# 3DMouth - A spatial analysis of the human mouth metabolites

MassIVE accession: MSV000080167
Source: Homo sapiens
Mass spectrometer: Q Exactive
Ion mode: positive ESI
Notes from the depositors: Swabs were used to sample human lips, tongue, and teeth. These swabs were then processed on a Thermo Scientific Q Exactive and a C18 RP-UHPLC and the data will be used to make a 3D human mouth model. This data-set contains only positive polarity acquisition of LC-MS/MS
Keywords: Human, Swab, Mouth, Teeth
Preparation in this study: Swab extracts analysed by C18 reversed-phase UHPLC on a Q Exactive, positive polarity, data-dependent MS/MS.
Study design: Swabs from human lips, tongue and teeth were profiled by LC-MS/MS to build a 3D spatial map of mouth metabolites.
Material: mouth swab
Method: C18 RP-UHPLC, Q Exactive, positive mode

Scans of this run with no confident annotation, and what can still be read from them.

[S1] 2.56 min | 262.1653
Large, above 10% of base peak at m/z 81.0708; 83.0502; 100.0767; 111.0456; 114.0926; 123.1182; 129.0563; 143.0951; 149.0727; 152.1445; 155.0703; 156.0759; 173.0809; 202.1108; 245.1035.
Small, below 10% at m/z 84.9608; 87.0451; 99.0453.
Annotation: Ion C12H24NO5+, likely [M+NH4]+ of C12H20O5; structure open.
Peak formulas, by exact mass: 81.0708 C6H9+; 83.0502 C5H7O+; 87.0451 C4H7O2+; 99.0453 C5H7O2+; 111.0456 C6H7O2+; 123.1182 C9H15+; 129.0563 C6H9O3+; 152.1445 C10H18N+

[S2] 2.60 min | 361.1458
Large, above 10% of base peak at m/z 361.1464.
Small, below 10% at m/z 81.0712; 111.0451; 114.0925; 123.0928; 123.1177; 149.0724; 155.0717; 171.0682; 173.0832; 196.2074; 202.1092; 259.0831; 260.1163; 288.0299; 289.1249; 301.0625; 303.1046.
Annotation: Ion C14H26NaO9+, likely [M+Na]+ of C14H26O9; structure open. This scan alone may not settle the call.
Peak formulas, by exact mass: 81.0712 C6H9+; 111.0451 C6H7O2+; 123.1177 C9H15+; 259.0831 C11H15O7+; 289.1249 C11H22NaO7+ (loss of C3H4O2); 303.1046 C11H20NaO8+ (loss of C3H6O); 361.1464 precursor
Possible structures for C14H26O9 [M+Na]+ (probability): O=C(O)CCOCCOCCOCCOCCOCCC(=O)O: 29%; not listed: 71%

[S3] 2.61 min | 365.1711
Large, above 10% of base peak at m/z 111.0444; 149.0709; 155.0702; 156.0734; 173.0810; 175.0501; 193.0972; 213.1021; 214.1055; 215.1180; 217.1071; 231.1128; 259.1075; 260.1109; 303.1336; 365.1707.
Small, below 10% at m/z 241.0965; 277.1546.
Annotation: Ion C18H25N2O6+, likely [M+H]+ of C18H24N2O6; structure open.
Peak formulas, by exact mass: 111.0444 C6H7O2+; 149.0709 C8H9N2O+; 175.0501 C9H7N2O2+; 193.0972 C10H13N2O2+; 213.1021 C13H13N2O+; 215.1180 C13H15N2O+; 217.1071 C10H17O5+; 231.1128 C13H15N2O2+; 259.1075 C14H15N2O3+; 277.1546 C15H21N2O3+ (loss of C3H4O3); 303.1336 C16H19N2O4+ (loss of C2H6O2); 365.1707 precursor
